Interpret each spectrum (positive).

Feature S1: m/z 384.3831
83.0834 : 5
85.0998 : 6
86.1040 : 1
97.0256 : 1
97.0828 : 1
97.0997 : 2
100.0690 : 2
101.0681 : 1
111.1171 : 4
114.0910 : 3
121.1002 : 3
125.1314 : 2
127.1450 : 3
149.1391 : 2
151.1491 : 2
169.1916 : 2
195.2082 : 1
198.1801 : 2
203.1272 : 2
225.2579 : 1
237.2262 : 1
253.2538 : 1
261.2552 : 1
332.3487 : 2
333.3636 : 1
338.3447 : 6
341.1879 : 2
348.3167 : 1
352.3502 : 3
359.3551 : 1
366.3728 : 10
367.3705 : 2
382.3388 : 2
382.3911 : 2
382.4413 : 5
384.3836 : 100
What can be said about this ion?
Composition C24H50NO2+; not identified further. RT 8.9 min.

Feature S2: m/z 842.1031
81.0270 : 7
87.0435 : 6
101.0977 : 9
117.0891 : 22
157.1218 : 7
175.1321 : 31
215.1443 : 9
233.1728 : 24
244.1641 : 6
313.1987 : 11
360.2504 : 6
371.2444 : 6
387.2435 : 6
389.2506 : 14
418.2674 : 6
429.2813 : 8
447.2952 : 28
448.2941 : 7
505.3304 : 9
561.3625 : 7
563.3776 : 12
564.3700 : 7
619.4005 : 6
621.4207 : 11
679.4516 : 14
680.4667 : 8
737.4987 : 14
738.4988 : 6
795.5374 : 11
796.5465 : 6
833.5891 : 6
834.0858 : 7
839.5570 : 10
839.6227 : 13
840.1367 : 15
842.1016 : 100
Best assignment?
Fragments with one fitting formula: 157.1218 C9H17O2+, 87.0435 C4H7O2+. No confident formula. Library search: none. RT 8.9 min.

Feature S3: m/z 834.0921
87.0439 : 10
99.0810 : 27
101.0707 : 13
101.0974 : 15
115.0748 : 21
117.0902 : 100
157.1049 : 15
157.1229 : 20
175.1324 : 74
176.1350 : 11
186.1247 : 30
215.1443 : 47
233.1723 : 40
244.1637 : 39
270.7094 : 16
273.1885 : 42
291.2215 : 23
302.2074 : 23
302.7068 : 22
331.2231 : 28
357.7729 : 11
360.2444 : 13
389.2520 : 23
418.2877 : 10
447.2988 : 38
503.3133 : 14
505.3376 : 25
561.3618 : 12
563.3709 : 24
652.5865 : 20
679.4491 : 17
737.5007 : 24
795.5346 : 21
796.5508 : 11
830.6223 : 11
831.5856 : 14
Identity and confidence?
Fragments with one fitting formula: 115.0748 C6H11O2+, 101.0707 C4H9N2O+, 87.0439 C4H7O2+. No confident formula. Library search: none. RT 8.9 min.

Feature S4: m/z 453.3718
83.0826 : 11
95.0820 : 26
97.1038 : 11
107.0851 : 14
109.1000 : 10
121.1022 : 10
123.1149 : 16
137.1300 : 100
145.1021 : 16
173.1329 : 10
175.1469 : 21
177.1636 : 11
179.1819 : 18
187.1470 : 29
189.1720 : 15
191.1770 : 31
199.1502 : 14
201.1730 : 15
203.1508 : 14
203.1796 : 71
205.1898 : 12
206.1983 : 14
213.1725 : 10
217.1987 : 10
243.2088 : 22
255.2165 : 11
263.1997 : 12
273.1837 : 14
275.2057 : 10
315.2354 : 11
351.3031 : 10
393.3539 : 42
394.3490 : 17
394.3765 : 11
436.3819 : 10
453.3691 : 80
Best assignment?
Composition C31H49O2+; not identified further. Much of the strong signal is not assigned to this ion. RT 8.9 min.

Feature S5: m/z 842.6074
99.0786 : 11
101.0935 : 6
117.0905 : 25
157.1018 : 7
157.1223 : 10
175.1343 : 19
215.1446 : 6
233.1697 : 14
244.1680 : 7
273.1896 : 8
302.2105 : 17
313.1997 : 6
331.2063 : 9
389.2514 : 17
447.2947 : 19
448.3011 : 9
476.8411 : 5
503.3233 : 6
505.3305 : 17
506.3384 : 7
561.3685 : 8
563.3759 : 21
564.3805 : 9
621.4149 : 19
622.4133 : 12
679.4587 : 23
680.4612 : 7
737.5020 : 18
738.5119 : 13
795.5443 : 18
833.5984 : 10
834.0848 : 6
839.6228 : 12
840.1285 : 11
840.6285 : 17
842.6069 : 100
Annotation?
Fragments with one fitting formula: 157.1223 C9H17O2+, 117.0905 C6H13O2+. No confident formula. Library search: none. RT 9.0 min.

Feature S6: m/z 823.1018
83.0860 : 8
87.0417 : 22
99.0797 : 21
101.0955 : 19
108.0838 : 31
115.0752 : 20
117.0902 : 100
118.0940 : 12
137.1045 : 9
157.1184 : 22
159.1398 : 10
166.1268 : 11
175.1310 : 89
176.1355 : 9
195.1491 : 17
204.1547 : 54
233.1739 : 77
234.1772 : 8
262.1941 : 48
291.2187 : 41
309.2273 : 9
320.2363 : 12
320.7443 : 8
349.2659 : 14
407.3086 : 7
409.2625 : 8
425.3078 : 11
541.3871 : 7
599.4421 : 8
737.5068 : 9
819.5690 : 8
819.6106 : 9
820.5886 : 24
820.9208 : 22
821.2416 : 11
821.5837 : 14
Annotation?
Fragments with one fitting formula: 115.0752 C6H11O2+, 83.0860 C6H11+. No confident formula. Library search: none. RT 9.0 min.

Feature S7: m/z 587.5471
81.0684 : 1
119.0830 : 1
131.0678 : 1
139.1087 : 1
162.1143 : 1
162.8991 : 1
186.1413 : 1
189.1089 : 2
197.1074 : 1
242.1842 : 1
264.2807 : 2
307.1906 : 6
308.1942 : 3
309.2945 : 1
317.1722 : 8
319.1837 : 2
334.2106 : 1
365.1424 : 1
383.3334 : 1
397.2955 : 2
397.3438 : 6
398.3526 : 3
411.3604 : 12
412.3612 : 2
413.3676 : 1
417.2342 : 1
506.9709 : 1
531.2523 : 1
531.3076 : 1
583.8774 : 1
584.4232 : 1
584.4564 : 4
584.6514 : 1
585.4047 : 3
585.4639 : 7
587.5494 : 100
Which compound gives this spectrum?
Tentative composition C36H72N2NaO2+. This ion alone may not settle the call. RT 9.0 min.

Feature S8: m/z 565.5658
81.0298 : 2
117.0904 : 3 C6H13O2+
186.1260 : 2
247.8294 : 3
281.2951 : 10 C18H37N2+
282.2782 : 74 C18H36NO+
283.2835 : 11
284.2856 : 2
299.3057 : 16 C18H39N2O+
300.3070 : 3
309.3275 : 11
310.3096 : 69 C20H40NO+
311.3118 : 14
327.3363 : 15 C20H43N2O+
328.3401 : 4
563.3768 : 3
565.5659 : 100 C36H73N2O2+ (precursor)
Annotation?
[M+H]+ of C36H72N2O2; probably N-[2-(hexadecanoylamino)ethyl]octadecanamide, CCCCCCCCCCCCCCCCCC(=O)NCCNC(=O)CCCCCCCCCCCCCCC or a near isomer. RT 9.0 min.
Chance of each structure for C36H72N2O2 [M+H]+: N-[2-(hexadecanoylamino)ethyl]octadecanamide, CCCCCCCCCCCCCCCCCC(=O)NCCNC(=O)CCCCCCCCCCCCCCC, p=72% | other, p=28%

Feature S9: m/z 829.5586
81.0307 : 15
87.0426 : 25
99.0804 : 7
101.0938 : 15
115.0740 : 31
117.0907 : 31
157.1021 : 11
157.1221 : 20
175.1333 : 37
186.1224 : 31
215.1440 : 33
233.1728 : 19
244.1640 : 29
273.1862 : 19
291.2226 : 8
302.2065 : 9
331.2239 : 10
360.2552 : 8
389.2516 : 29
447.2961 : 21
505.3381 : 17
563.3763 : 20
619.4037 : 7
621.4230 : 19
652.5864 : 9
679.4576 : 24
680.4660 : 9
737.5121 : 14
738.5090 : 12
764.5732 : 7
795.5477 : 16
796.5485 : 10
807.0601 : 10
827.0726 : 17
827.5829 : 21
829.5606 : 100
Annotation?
Fragments with one fitting formula: 157.1221 C9H17O2+, 117.0907 C6H13O2+, 99.0804 C6H11O+. No confident formula. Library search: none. RT 9.0 min.

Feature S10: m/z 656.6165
86.0583 : 5
101.0709 : 8
109.1006 : 6 C8H13+
157.1199 : 6
173.1517 : 8
186.1238 : 5
233.1478 : 6
252.2667 : 10 C17H34N+
264.2682 : 43 C18H34N+
265.2538 : 10
282.2792 : 82 C18H36NO+
283.2820 : 12
300.2895 : 36 C18H38NO2+
318.3011 : 10
337.1180 : 8
338.1092 : 8
339.1137 : 7
357.2793 : 6
384.3202 : 5
401.2259 : 29
402.2279 : 8
403.2450 : 8
411.3643 : 50
412.3638 : 9
620.5959 : 18 C40H78NO3+ (loss of 2 H2O)
621.4986 : 6
621.5909 : 6
638.6077 : 58 C40H80NO4+ (loss of H2O)
639.6093 : 18
640.6211 : 6
653.4650 : 15
653.5316 : 28
654.5025 : 9
654.5484 : 13
654.9429 : 9
656.6194 : 100 C40H82NO5+ (precursor)
Annotation?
Likely the lipid Cer 40:0;O4 (C40H81NO5, [M+H]+). RT 9.1 min.

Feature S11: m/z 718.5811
81.0310 : 6
87.0410 : 5
99.0779 : 6
118.0931 : 7
121.1009 : 5 C9H13+
136.9269 : 4
145.1090 : 4
157.1175 : 6
175.1322 : 12 C9H19O3+
206.1476 : 4
229.1366 : 5
233.1749 : 8 C12H25O4+
266.2822 : 30 C18H36N+
267.2794 : 6
272.2611 : 12
284.2953 : 36
285.2991 : 10
293.2039 : 5
369.2266 : 5 C20H33O6+
416.3305 : 5
431.2727 : 5
432.2725 : 4
504.2025 : 4
520.5128 : 9
538.5181 : 83 C34H68NO3+
539.5174 : 35 C38H67O+
556.5300 : 100 C34H70NO4+
557.5328 : 49
558.5419 : 13 C34H72NO4+
663.4507 : 6
701.5532 : 4 C40H77O9+ (loss of NH3)
715.4656 : 7
715.5228 : 6
716.4888 : 12
716.5429 : 9
716.5894 : 6
Annotation?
Tentatively the lipid HexCer 34:0;O3 (C40H79NO9, [M+H]+). RT 9.1 min.

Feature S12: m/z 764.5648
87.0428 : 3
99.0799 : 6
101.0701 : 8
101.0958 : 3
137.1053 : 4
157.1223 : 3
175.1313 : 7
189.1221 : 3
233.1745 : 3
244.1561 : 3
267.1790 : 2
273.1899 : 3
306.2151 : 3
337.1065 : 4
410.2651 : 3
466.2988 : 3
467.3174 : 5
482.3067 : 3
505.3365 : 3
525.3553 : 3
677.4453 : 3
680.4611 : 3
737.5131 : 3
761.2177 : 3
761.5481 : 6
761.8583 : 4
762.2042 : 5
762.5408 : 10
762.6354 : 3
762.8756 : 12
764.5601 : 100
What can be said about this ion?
Composition C42H79NNaO9+; not identified further. This ion alone may not settle the call. RT 9.1 min.

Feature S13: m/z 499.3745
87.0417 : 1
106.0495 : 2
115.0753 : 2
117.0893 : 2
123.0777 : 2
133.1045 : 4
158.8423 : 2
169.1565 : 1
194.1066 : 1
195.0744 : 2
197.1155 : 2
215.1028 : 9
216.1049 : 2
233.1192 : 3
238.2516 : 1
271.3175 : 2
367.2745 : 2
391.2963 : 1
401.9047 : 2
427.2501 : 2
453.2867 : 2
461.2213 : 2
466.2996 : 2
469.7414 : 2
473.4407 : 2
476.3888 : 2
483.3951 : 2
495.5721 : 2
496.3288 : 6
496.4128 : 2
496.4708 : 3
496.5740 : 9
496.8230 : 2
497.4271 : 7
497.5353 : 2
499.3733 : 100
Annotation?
Tentative composition C30H52NaO4+. A better scan would help confirm this. RT 9.1 min.

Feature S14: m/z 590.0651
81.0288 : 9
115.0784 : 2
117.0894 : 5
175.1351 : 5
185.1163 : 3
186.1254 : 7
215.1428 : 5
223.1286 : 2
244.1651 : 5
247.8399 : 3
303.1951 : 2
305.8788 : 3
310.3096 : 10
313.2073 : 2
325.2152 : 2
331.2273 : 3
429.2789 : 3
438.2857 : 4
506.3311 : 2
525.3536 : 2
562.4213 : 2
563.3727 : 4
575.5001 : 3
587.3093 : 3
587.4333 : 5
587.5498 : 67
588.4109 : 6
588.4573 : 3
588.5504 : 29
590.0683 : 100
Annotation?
Likely inorganic or metal-containing ion. RT 9.2 min.

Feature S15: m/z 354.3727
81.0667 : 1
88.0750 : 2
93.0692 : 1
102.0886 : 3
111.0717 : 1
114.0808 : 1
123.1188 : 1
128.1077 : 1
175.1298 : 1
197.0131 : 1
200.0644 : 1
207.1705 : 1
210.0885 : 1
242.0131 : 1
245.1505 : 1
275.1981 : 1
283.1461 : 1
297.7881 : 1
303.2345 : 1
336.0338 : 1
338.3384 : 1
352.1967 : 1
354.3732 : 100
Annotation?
Tentative composition C23H48NO+. A better scan would help confirm this. RT 9.2 min.

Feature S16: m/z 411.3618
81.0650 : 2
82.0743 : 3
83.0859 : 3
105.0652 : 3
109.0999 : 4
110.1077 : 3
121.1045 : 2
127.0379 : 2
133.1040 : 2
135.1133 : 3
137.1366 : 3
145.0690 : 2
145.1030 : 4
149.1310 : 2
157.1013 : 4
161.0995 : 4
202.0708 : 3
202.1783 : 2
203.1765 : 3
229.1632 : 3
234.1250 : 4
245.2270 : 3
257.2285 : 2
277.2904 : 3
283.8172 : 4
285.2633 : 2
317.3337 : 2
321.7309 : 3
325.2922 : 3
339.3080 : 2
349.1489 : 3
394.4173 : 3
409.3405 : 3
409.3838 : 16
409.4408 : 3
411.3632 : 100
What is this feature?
Composition C29H47O+; not identified further. A better scan would help confirm this. RT 9.2 min.

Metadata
Organism or sample type: Homo sapiens
Mass spectrometer: maXis
Material: feces
Dataset: Danone fermentation study
